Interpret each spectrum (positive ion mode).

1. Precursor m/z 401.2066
• mz:135.0799 ab:66 C9H11O+
• mz:161.0955 ab:50 C11H13O+
• mz:173.0953 ab:116 C12H13O+
• mz:234.1115 ab:557 C13H16NO3+
• mz:295.1318 ab:44 C19H19O3+
• mz:309.1486 ab:39
• mz:337.1431 ab:46 C21H21O4+ (loss of CH8N2O)
• mz:337.1791 ab:40
• mz:341.1389 ab:47
• mz:355.1532 ab:72 C21H23O5+ (loss of CH6N2)
• mz:355.1905 ab:44
• mz:383.1487 ab:74
• mz:383.1879 ab:65
• mz:401.2037 ab:999 C22H29N2O5+ precursor
Result: C22H29N2O5+; most likely C22H28N2O5 as [M+H]+. No structure assigned. A better scan would help confirm this. Confidence 0.82. Eluted at 5.2 min.
Structure candidates for C22H28N2O5 [M+H]+, most likely first: CC(Cc1ccc(OCC2CNC(=O)O2)cc1)NCC(O)COc1ccccc1 (in silico), p=0.16; other, p=0.84

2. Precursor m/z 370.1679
• mz:67.0538 ab:70 C5H7+
• mz:84.0440 ab:507 C4H6NO+
• mz:94.0646 ab:121 C6H8N+
• mz:109.0643 ab:106 C7H9O+
• mz:116.0161 ab:50 C4H6NOS+
• mz:118.0317 ab:93 C4H8NOS+
• mz:127.0750 ab:225 C7H11O2+
• mz:128.0524 ab:999 C6H10NS+
• mz:167.0521 ab:45 C9H11OS+
• mz:184.0786 ab:164 C9H14NOS+
• mz:220.1325 ab:47 C13H18NO2+
• mz:254.1200 ab:53 C13H20NO2S+
• mz:310.1462 ab:74 C16H24NO3S+ (loss of C2H4O2)
• mz:370.1647 ab:118 C18H28NO5S+ precursor
Result: C18H28NO5S+; most likely C18H27NO5S as [M+H]+. No structure assigned. Confidence 0.84. Eluted at 5.3 min.

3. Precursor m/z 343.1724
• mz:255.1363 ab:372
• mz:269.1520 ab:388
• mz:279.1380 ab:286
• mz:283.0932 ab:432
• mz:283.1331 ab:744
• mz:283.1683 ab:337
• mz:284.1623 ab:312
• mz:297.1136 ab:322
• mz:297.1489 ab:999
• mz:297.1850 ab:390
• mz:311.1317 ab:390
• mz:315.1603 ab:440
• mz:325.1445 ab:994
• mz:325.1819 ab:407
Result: Likely calcium adduct ion: CaC15H31N2O2S+. Confidence 0.63. Eluted at 5.3 min.

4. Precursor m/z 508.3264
• mz:110.0958 ab:174 C7H12N+
• mz:416.3148 ab:23
• mz:434.3248 ab:187 C26H44NO4+ (loss of C2H2O3)
• mz:435.3280 ab:81
• mz:472.3037 ab:134 C28H42NO5+ (loss of 2 H2O)
• mz:473.3074 ab:69
• mz:490.3145 ab:882 C28H44NO6+ (loss of H2O)
• mz:491.3178 ab:481
• mz:508.3259 ab:999 C28H46NO7+ precursor
Result: C28H46NO7+; most likely C28H45NO7 as [M+H]+. No structure assigned. Confidence 0.82. Eluted at 5.4 min.

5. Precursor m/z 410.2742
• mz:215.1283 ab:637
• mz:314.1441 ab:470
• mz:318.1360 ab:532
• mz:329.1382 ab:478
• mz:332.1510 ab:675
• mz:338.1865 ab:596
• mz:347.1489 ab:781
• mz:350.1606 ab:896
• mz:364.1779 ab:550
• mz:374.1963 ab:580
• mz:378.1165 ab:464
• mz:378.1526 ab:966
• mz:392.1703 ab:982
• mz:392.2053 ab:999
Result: Tentative composition C19H40NO8+. A better scan would help confirm this. Eluted at 5.5 min.

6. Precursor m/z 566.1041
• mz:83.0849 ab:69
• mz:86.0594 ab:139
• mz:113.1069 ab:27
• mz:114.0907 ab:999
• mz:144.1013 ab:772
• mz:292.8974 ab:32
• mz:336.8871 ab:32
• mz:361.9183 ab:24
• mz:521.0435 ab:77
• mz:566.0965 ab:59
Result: Small ions: 144.1013 C7H14NO2+, 114.0907 C6H12NO+, 86.0594 C4H8NO+, 83.0849 C6H11+. Eluted at 5.5 min.

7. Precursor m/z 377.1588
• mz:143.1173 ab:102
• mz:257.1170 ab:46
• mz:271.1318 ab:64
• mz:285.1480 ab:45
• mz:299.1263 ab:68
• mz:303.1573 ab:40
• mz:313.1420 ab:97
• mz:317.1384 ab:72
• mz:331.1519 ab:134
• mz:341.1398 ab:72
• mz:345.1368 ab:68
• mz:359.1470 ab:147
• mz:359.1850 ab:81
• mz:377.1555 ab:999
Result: Losses from the precursor: H2O to 359.1470, CH2O2 to 331.1519, CH2O2 + H2O to 313.1420, C2H2O3 to 303.1573. Small ions: 143.1173 C7H15N2O+. Eluted at 5.5 min.

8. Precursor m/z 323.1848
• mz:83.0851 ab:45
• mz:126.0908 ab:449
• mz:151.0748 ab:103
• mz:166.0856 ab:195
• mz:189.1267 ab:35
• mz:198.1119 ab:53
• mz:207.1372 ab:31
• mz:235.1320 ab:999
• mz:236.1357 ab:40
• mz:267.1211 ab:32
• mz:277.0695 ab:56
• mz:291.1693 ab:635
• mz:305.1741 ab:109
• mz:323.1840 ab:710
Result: Tentative composition C18H27O5+. A better scan would help confirm this. Eluted at 5.5 min.

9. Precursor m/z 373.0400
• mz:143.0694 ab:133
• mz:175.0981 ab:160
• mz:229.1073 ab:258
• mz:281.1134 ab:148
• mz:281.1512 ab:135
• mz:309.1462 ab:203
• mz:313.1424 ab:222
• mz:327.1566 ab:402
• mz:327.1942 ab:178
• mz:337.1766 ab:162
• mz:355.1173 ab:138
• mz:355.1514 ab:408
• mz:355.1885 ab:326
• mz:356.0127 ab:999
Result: Losses from the precursor: NH3 to 356.0127. Small ions: 143.0694 C7H11O3+. Eluted at 5.5 min.

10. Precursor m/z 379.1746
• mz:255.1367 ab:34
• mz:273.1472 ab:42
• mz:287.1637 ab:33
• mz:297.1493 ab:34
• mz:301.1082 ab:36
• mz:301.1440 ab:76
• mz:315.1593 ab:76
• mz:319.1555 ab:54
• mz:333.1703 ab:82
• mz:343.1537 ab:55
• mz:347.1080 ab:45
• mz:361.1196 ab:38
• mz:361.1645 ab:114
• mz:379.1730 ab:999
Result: C20H27O7+; most likely C20H26O7 as [M+H]+. No structure assigned. Eluted at 5.6 min.

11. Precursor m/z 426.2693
• mz:161.0953 ab:127 C11H13O+
• mz:173.0955 ab:219 C12H13O+
• mz:182.1167 ab:55 C10H16NO2+
• mz:215.1269 ab:618 C11H19O4+
• mz:216.1013 ab:146 C13H14NO2+
• mz:234.1116 ab:999 C13H16NO3+
• mz:259.1529 ab:72
• mz:345.1681 ab:79
• mz:349.1638 ab:60
• mz:363.1439 ab:69
• mz:363.1801 ab:93
• mz:388.2054 ab:57
• mz:390.1935 ab:59
• mz:408.2350 ab:119
Result: Tentative composition C19H40NO9+. A better scan would help confirm this. Confidence 0.83. Eluted at 5.6 min.

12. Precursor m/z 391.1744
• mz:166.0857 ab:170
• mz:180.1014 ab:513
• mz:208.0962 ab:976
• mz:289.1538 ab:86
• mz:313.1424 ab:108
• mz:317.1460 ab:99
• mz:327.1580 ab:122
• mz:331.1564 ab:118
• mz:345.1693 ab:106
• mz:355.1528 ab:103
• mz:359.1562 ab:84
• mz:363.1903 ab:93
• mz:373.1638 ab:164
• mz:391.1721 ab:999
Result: Ion formula C21H27O7+; adduct and structure open. A better scan would help confirm this. Eluted at 5.7 min.

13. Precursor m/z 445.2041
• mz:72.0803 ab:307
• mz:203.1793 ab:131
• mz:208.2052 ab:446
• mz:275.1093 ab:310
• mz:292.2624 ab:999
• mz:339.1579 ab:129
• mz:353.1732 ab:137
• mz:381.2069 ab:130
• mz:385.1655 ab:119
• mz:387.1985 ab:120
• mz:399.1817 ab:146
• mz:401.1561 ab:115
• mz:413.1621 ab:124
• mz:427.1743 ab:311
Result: Small ions: 72.0803 C4H10N+. Eluted at 5.7 min.

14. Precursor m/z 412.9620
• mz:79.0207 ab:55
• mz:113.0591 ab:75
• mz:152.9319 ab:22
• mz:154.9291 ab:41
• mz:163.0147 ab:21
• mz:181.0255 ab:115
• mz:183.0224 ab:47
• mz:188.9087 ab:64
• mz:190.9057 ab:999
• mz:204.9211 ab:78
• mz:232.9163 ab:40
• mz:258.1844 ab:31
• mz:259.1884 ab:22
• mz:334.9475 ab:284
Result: Likely inorganic or metal-containing ion. Confidence 0.80. Eluted at 5.7 min.

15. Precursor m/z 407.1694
• mz:311.1260 ab:57 C19H19O4+ (loss of C2H8O4)
• mz:315.1582 ab:57 C19H23O4+ (loss of C2H4O4)
• mz:329.1372 ab:82 C19H21O5+ (loss of C2H6O3)
• mz:343.1535 ab:55 C20H23O5+ (loss of CH2O2 + H2O)
• mz:343.1853 ab:58
• mz:347.1524 ab:58
• mz:361.1633 ab:69 C20H25O6+ (loss of CH2O2)
• mz:363.1768 ab:62
• mz:371.1461 ab:55
• mz:375.1432 ab:83 C20H23O7+ (loss of CH4O)
• mz:389.1537 ab:125
• mz:389.2055 ab:68
• mz:389.2789 ab:144
• mz:407.1663 ab:999 C21H27O8+ precursor
Result: Ion formula C21H27O8+; adduct and structure open. Confidence 0.92. Eluted at 5.8 min.

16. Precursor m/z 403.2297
• mz:256.1903 ab:19
• mz:325.1433 ab:6
• mz:331.2081 ab:286 C15H32NaO6+ (loss of C3H4O2)
• mz:332.2118 ab:19
• mz:339.1597 ab:7
• mz:343.1565 ab:7
• mz:357.1733 ab:8
• mz:359.1480 ab:7
• mz:359.1828 ab:6
• mz:371.1509 ab:6
• mz:385.1648 ab:13
• mz:385.2028 ab:6
• mz:403.2285 ab:999 C18H36NaO8+ precursor
Result: Ion formula C18H36NaO8+; adduct and structure open. A better scan would help confirm this. Confidence 0.93. Eluted at 5.8 min.

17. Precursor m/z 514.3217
• mz:89.0595 ab:51 C4H9O2+
• mz:129.0905 ab:28
• mz:133.0858 ab:69 C6H13O3+
• mz:157.0999 ab:26
• mz:182.1534 ab:105 C11H20NO+
• mz:210.1493 ab:49
• mz:215.1270 ab:999 C11H19O4+
• mz:259.1532 ab:194 C13H23O5+
• mz:288.1441 ab:93
• mz:303.1796 ab:186
• mz:347.2063 ab:47
• mz:419.1678 ab:26
• mz:482.1978 ab:34
• mz:496.3049 ab:37
Result: C23H48NO11+; most likely C23H44O11 as [M+NH4]+. No structure assigned. Confidence 0.84. Eluted at 5.9 min.
Structure candidates for C23H44O11 [M+NH4]+, most likely first: O=C(O)CCCCCCCC(=O)OCCOCCOCCOCCOCCOCCOCCO (in silico), p=0.15; O=C(CCCCCCCC(=O)OCCOCCOCCOCCO)OCCOCCOCCO (in silico), p=0.07; other, p=0.78

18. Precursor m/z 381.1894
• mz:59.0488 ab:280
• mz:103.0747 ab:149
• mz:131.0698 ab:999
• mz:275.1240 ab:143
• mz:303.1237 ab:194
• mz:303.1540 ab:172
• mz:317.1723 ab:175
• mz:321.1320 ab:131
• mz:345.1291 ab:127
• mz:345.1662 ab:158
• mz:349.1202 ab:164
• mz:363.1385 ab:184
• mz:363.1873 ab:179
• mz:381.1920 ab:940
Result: Losses from the precursor: 2 H2O to 345.1662, CH2O2 + H2O to 317.1723. Small ions: 131.0698 C6H11O3+, 103.0747 C5H11O2+, 59.0488 C3H7O+. Eluted at 5.9 min.

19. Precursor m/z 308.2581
• mz:69.0694 ab:245 C5H9+
• mz:104.0700 ab:242 C4H10NO2+
• mz:116.0700 ab:240 C5H10NO2+
• mz:166.1586 ab:33
• mz:170.1170 ab:263 C9H16NO2+
• mz:172.1325 ab:395 C9H18NO2+
• mz:184.1324 ab:175 C10H18NO2+
• mz:238.1794 ab:410 C14H24NO2+ (loss of C5H10)
• mz:240.1950 ab:999 C14H26NO2+ (loss of C5H8)
• mz:248.1273 ab:35
• mz:262.1435 ab:39
• mz:276.1222 ab:40
• mz:290.1756 ab:33
• mz:308.2569 ab:665 C19H34NO2+ precursor
Result: Tentative composition C19H34NO2+. Confidence 0.85. Eluted at 5.9 min.

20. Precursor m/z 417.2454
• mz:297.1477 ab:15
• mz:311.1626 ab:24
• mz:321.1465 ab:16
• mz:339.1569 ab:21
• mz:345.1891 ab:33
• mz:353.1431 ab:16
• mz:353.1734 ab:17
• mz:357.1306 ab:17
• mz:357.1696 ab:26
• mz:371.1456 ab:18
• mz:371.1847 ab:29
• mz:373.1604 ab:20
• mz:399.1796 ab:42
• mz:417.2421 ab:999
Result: Ion formula C19H38NaO8+; adduct and structure open. This ion alone may not settle the call. Eluted at 6.0 min.

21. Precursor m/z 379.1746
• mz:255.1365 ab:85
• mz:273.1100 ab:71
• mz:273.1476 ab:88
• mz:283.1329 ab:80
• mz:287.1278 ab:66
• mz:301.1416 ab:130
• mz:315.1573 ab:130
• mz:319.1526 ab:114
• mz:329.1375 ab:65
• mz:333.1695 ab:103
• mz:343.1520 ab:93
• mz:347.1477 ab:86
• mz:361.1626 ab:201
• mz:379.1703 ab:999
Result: Losses from the precursor: H2O to 361.1626, 2 H2O to 343.1520, C2H4O2 to 319.1526, CH2O2 + H2O to 315.1573. Eluted at 6.0 min.

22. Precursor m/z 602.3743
• mz:89.0595 ab:120 C4H9O2+
• mz:133.0851 ab:113 C6H13O3+
• mz:177.1116 ab:52 C8H17O4+
• mz:184.0728 ab:186 C9H12O4+•
• mz:215.1267 ab:999 C11H19O4+
• mz:241.1433 ab:35
• mz:259.1531 ab:251 C13H23O5+
• mz:263.7152 ab:35
• mz:303.1784 ab:200 C15H27O6+
• mz:304.1333 ab:37
• mz:425.2303 ab:36
• mz:438.2440 ab:49
• mz:446.2520 ab:33
• mz:496.1297 ab:36
Result: C27H56NO13+; most likely C27H52O13 as [M+NH4]+. No structure assigned. Confidence 0.76. Eluted at 6.0 min.
Structure candidates for C27H52O13 [M+NH4]+, most likely first: O=C(O)CCCCCCCC(=O)OCCOCCOCCOCCOCCOCCOCCOCCOCCO (in silico), p=0.15; C#CCOCCOCCOCCOCCOCCOCCOCCOCCOCCOCCOCCOCCO, p=0.11; other, p=0.74

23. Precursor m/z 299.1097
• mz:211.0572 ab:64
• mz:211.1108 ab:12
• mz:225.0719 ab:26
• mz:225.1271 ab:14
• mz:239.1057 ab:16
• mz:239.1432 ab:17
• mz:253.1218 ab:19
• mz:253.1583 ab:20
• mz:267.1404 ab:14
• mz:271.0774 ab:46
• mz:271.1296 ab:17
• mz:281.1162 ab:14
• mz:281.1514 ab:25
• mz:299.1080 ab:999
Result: Ion formula C12H20NaO7+; adduct and structure open. A better scan would help confirm this. Eluted at 6.1 min.

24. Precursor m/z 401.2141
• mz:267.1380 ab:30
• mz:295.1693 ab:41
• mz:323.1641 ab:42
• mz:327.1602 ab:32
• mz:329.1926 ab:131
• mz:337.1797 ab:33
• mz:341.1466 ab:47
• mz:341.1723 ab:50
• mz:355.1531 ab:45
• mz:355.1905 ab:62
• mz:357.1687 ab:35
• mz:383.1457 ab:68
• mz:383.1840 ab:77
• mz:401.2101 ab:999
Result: Unassigned. Eluted at 6.1 min.

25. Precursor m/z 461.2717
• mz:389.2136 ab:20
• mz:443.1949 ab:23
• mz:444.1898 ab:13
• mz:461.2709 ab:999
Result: Ion formula C21H42NaO9+; adduct and structure open. This ion alone may not settle the call. Eluted at 6.1 min.

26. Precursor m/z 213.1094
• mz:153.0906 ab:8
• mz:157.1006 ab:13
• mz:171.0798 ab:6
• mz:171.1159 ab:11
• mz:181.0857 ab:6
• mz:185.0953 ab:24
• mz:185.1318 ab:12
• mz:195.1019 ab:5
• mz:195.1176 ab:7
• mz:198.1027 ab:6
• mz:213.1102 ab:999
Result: Ion formula C9H18NaO4+; adduct and structure open. This ion alone may not settle the call. Eluted at 6.1 min.

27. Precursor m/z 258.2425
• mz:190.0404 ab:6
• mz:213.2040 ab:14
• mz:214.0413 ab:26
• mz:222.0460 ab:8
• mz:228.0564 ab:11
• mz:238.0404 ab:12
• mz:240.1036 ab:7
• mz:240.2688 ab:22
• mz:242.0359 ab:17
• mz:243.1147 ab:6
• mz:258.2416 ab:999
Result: Tentative composition C15H32NO2+. A better scan would help confirm this. Eluted at 6.1 min.

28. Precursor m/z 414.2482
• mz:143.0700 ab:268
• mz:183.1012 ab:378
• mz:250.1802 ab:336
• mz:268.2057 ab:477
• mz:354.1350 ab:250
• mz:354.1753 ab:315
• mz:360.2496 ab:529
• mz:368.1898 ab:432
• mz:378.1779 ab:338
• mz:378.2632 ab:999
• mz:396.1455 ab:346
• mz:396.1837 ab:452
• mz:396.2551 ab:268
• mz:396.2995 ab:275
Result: Tentative composition C21H36NO7+. A better scan would help confirm this. Eluted at 6.2 min.

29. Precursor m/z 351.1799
• mz:217.1210 ab:115 C14H17O2+
• mz:231.1009 ab:113 C14H15O3+
• mz:247.1286 ab:109
• mz:249.1082 ab:107
• mz:273.1095 ab:117
• mz:273.1474 ab:156 C17H21O3+ (loss of C2H6O3)
• mz:287.1264 ab:107 C17H19O4+ (loss of C2H8O2)
• mz:287.1628 ab:196 C18H23O3+ (loss of CH2O2 + H2O)
• mz:301.1429 ab:112 C18H21O4+ (loss of CH6O2)
• mz:305.1752 ab:199
• mz:315.1583 ab:174 C19H23O4+ (loss of 2 H2O)
• mz:319.1231 ab:134
• mz:333.1700 ab:263
• mz:351.1780 ab:999 C19H27O6+ precursor
Result: Ion formula C19H27O6+; adduct and structure open. Confidence 0.99. Eluted at 6.2 min.

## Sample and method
Source given for the study: environmental samples
MS platform: LTQ Orbitrap Elite
Material: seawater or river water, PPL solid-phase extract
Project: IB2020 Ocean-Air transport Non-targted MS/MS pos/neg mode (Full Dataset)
